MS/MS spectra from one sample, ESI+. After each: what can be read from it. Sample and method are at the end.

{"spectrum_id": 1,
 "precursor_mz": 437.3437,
 "peak_list": [[437.3422, 100, "precursor"], [423.3625, 4], [419.3272, 4, "C30H43O+ (loss of H2O)"], [287.2361, 12, "C20H31O+ (loss of C10H14O)"], [235.1722, 7, "C15H23O2+"], [233.1913, 5, "C16H25O+"], [215.1810, 5, "C16H23+"], [189.1642, 4, "C14H21+"], [175.1506, 3], [161.1315, 3, "C12H17+"], [149.1323, 4, "C11H17+"], [149.0970, 8, "C10H13O+"], [147.1163, 3, "C11H15+"], [135.1173, 5, "C10H15+"], [135.0802, 4, "C9H11O+"], [133.1027, 3, "C10H13+"], [123.1201, 3], [121.1005, 3, "C9H13+"]]}
ID: The ion is C30H45O2+. Class: Prenol lipids. A better scan would help confirm this. (p = 0.98). Retention 8.9 min.
Chance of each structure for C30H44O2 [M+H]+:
  5% CC1CCC2(C)CCC3(C)C(=CC(=O)C4C5(C)C=CC(=O)C(C)(C)C5CCC43C)C2C1C (in silico)
  5% CC1(C)CCC2(C)CCC3(C)C(=CC(=O)C4C5(C)C=CC(=O)C(C)(C)C5CCC43C)C2C1 (in silico)
  90% other

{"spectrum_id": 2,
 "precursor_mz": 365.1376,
 "peak_list": [[365.1367, 100, "precursor"], [243.0998, 5], [163.0747, 5], [161.1350, 4], [159.1180, 12, "C12H15+"], [147.1217, 8], [145.0991, 7], [135.1180, 4, "C10H15+"], [105.0720, 4], [105.0342, 10, "C7H5O+"], [81.0698, 6, "C6H9+"]]}
ID: Ion formula probably C20H22NaO5+. A better scan would help confirm this. (p = 0.80). Retention 8.7 min.

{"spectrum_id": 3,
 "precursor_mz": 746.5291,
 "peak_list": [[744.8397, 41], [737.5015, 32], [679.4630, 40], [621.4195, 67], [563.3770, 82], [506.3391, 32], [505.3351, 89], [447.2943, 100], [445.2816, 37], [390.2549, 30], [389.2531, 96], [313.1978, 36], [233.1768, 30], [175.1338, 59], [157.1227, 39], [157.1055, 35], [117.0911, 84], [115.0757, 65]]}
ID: Tentative formulas, best first: C40H77NO9P+ (87% of fragment height). Retention 9.4 min.

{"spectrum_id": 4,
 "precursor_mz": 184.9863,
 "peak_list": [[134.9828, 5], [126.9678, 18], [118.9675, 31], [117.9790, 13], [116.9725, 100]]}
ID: Reads as inorganic or metal-containing ion. (p = 0.80). Retention 11.2 min.

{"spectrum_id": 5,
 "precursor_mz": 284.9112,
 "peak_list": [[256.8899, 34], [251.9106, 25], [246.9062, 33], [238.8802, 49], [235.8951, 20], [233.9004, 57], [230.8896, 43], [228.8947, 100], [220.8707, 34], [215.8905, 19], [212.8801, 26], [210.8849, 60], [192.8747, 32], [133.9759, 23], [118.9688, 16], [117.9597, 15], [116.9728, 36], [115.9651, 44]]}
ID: Reads as inorganic or metal-containing ion. (p = 0.80). Retention 10.7 min.

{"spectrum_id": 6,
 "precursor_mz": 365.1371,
 "peak_list": [[365.1367, 100, "precursor"], [243.0979, 15, "C13H16NaO3+ (loss of C7H6O2)"], [163.0804, 5]]}
ID: Ion formula probably C20H22NaO5+. A better scan would help confirm this. (p = 0.86). Retention 9.2 min.
Chance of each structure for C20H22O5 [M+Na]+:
  22% 2-(2-benzoyloxypropoxy)propyl benzoate, CC(COC(=O)c1ccccc1)OCC(C)OC(=O)c1ccccc1
  12% 3-(3-benzoyloxypropoxy)propyl benzoate, O=C(OCCCOCCCOC(=O)c1ccccc1)c1ccccc1
  8% [2,2-bis(hydroxymethyl)-5-oxo-5-phenylpentyl] benzoate, O=C(CCC(CO)(CO)COC(=O)c1ccccc1)c1ccccc1
  58% other

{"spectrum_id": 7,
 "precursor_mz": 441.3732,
 "peak_list": [[441.3736, 100, "precursor"], [439.5103, 6], [439.3529, 3], [438.5049, 14], [438.3481, 5], [423.3617, 4, "C30H47O+ (loss of H2O)"], [287.2374, 7, "C20H31O+ (loss of C10H18O)"], [235.1714, 4, "C15H23O2+"], [233.1879, 4, "C16H25O+"], [191.1799, 3, "C14H23+"], [189.1654, 5, "C14H21+"], [177.1639, 3, "C13H21+"], [149.1331, 3, "C11H17+"], [149.0972, 6, "C10H13O+"], [135.1166, 5, "C10H15+"], [121.1007, 3, "C9H13+"], [109.1012, 4, "C8H13+"], [95.0856, 3, "C7H11+"]]}
ID: C30H49O2+; most likely C30H48O2 as [M+H]+. No structure assigned. A better scan would help confirm this. (p = 0.71). Retention 8.9 min.
Chance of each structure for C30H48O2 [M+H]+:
  12% 11-oxo-alpha-amyrin, CC1CCC2(C)CCC3(C)C(=CC(=O)C4C5(C)CCC(O)C(C)(C)C5CCC43C)C2C1C
  10% 11-oxo-beta-amyrin, CC1(C)CCC2(C)CCC3(C)C(=CC(=O)C4C5(C)CCC(O)C(C)(C)C5CCC43C)C2C1
  78% other

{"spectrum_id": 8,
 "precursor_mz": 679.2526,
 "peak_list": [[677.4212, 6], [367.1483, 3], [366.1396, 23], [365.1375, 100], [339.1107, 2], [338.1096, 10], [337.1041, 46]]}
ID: Tentative formulas, best first: C40H39O10+ (92% of fragment height). Retention 10.2 min.

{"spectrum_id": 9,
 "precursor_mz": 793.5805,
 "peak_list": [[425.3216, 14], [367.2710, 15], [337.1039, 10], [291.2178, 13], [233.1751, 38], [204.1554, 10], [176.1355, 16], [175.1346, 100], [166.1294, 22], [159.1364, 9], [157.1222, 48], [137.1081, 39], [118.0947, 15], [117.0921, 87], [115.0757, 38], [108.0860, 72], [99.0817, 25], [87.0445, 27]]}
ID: Small ions: 137.1081 C8H13N2+, 87.0445 C4H7O2+. Retention 9.8 min.

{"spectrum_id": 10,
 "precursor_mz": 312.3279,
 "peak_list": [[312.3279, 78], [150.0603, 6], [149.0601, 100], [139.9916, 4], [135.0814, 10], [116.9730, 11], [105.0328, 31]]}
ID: The ion is C20H42NO+. A better scan would help confirm this. Retention 8.9 min.

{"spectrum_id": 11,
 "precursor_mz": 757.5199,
 "peak_list": [[757.5191, 100, "precursor"], [755.4585, 1], [737.5111, 1], [679.4519, 1], [621.4111, 1], [563.3786, 1], [506.3458, 1], [505.3406, 1], [447.2910, 1], [389.2580, 1], [331.2207, 1], [233.1698, 1], [186.1240, 1, "C11H17NNa+"], [175.1314, 1, "C9H19O3+"], [117.0916, 1, "C6H13O2+"], [115.0755, 1, "C6H11O2+"]]}
ID: Ion formula probably C42H75N2NaO6P+. This ion alone may not settle the call. (p = 0.80). Retention 9.4 min.

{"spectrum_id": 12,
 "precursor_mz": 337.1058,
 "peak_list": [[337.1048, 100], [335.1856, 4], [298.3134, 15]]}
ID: Ion formula probably C18H18NaO5+. A better scan would help confirm this. Retention 9.1 min.

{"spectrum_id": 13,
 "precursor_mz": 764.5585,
 "peak_list": [[483.3567, 10], [425.3078, 11], [367.2713, 12], [309.2307, 12], [291.2209, 13], [251.1795, 9], [233.1769, 28, "C12H25O4+"], [215.1699, 9], [175.1343, 64, "C9H19O3+"], [173.1189, 11, "C9H17O3+"], [166.1261, 14], [157.1234, 32, "C9H17O2+"], [137.1073, 40], [117.0915, 87, "C6H13O2+"], [115.0764, 36, "C6H11O2+"], [108.0860, 100], [99.0802, 30, "C6H11O+"], [87.0449, 25, "C4H7O2+"]]}
ID: Ion formula probably C44H79NO7P+. A better scan would help confirm this. (p = 0.69). Retention 9.6 min.

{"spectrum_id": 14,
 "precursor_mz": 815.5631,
 "peak_list": [[815.5618, 100, "precursor"], [737.5069, 1, "C40H75NaO8P+ (loss of C6H6)"], [622.4225, 1], [621.4222, 2], [564.3802, 1], [563.3760, 1], [505.3341, 1], [503.3196, 1, "C26H48O7P+"], [496.3371, 1], [447.2916, 2], [389.2491, 2], [337.1076, 1], [233.1716, 1], [177.1163, 1], [175.1358, 1], [157.1048, 1], [117.0904, 1, "C6H13O2+"], [115.0755, 1, "C6H11O2+"]]}
ID: Ion formula probably C46H81NaO8P+. This ion alone may not settle the call. (p = 0.58). Retention 9.8 min.

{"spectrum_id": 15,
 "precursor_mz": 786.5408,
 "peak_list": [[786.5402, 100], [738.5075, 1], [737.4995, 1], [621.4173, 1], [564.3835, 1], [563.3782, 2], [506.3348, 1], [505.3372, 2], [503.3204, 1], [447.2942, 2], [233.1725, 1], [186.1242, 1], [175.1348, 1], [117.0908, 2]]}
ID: Ion formula probably C44H78NNaO7P+. This ion alone may not settle the call. Retention 9.6 min.

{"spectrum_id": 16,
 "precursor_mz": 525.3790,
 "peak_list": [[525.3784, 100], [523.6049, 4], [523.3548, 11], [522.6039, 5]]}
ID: Ion formula probably C28H54NaO7+. A better scan would help confirm this. Retention 8.6 min.

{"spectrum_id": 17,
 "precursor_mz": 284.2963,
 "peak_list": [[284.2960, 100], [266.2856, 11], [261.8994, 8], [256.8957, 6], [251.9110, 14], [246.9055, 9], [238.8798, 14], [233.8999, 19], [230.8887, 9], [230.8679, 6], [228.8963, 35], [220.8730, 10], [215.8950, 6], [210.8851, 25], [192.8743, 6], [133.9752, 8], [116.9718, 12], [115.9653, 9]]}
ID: Reads as inorganic or metal-containing ion. (p = 0.80). Retention 9.3 min.

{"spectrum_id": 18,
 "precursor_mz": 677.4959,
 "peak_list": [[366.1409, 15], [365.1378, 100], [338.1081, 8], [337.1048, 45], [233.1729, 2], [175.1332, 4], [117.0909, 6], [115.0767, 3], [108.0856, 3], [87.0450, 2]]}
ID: Tentative formulas, best first: C38H70NaO8+ (88% of fragment height). Retention 9.0 min.

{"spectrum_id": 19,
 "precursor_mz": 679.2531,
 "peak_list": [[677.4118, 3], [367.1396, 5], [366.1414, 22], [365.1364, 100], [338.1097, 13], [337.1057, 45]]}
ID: Tentative formulas, best first: C40H39O10+ (91% of fragment height). Retention 9.7 min.

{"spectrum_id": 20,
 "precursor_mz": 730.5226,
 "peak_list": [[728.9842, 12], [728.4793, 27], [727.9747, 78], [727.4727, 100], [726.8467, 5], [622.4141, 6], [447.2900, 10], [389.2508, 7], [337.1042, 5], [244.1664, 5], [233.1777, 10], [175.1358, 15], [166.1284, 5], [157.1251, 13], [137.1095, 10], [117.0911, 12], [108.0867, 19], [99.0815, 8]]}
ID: Ion formula probably C36H76NO13+. Much of the strong signal is not assigned to this ion. Retention 9.7 min.

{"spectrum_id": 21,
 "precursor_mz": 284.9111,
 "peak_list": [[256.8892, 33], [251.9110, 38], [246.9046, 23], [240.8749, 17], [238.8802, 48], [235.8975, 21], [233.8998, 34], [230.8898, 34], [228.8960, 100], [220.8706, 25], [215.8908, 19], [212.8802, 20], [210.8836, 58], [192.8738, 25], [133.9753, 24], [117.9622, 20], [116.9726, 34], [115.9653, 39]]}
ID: Reads as inorganic or metal-containing ion. (p = 0.80). Retention 10.2 min.

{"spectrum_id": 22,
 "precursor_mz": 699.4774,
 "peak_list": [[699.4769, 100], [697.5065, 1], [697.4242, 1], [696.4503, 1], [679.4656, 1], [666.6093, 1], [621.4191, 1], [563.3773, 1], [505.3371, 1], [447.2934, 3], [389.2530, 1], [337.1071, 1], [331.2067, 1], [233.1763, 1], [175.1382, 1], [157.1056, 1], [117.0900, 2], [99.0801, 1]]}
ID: Ion formula probably C38H69NO8P+. What was isolated is the M+1 isotope of that ion. Retention 9.0 min.

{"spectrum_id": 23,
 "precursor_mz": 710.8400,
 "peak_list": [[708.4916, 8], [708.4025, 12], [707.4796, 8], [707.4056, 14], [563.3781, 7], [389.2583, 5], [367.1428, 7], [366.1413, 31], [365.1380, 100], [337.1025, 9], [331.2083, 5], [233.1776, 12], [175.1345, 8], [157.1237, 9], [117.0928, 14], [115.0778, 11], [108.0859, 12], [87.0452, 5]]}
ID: Small ions: 117.0928 C6H13O2+, 87.0452 C4H7O2+. Retention 9.3 min.

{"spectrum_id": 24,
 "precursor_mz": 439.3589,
 "peak_list": [[439.3590, 100, "precursor"], [301.2152, 5, "C20H29O2+ (loss of C10H18)"], [287.2346, 6, "C20H31O+ (loss of C10H16O)"], [233.1911, 4, "C16H25O+"], [233.1522, 3, "C15H21O2+"], [205.1583, 3, "C14H21O+"], [193.1609, 3, "C13H21O+"], [189.1630, 3, "C14H21+"], [187.1516, 3], [185.1337, 3, "C14H17+"], [175.1514, 3], [149.0937, 8], [147.1128, 3], [137.1331, 3, "C10H17+"], [135.1152, 4], [121.1001, 8, "C9H13+"], [109.1025, 3, "C8H13+"], [95.0887, 3]]}
ID: C30H47O2+; most likely C30H46O2 as [M+H]+. No structure assigned. Class: Prenol lipids. (p = 0.77). Retention 9.1 min.
Chance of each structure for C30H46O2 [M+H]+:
  13% CC1(CO)CCC2(C)CCC3(C)C(=CC(=O)C4C5(C)CC=CC(C)(C)C5CCC43C)C2C1
  9% Olean-12-ene-3,11-dione, CC1(C)CCC2(C)CCC3(C)C(=CC(=O)C4C5(C)CCC(=O)C(C)(C)C5CCC43C)C2C1
  6% CC1=CCC2(C)CCC3(C)C(=CC(=O)C4C5(C)CCC(O)C(C)(C)C5CCC43C)C2C1C
  72% other

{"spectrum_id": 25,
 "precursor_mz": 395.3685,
 "peak_list": [[395.3678, 71, "precursor"], [213.1648, 17, "C16H21+ (loss of C13H26)"], [185.1316, 14, "C14H17+"], [173.1321, 28, "C13H17+"], [161.1344, 20, "C12H17+"], [159.1177, 100, "C12H15+"], [147.1178, 53, "C11H15+"], [145.1012, 90, "C11H13+"], [133.1022, 40, "C10H13+"], [131.0851, 24, "C10H11+"], [123.1184, 18, "C9H15+"], [119.0868, 14, "C9H11+"], [117.0702, 21, "C9H9+"], [109.1007, 20, "C8H13+"], [107.0865, 24, "C8H11+"], [105.0719, 27, "C8H9+"], [95.0851, 14, "C7H11+"], [81.0713, 15, "C6H9+"]]}
ID: C29H47+; most likely C29H50O2 as [M+H-2H2O]+. No structure assigned. Class: Steroids and steroid derivatives. (p = 0.90). Retention 9.2 min.

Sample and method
Sample origin: Homo sapiens
Instrument: maXis
Study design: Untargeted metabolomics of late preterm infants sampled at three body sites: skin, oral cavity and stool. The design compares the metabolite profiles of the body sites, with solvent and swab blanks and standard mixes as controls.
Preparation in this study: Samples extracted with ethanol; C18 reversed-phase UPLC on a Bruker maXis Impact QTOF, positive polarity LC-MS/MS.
Method: C18 RP-UPLC maXis Impact positive mode
Clinical group: healthy late preterm infant
Material: skin swab
Keywords: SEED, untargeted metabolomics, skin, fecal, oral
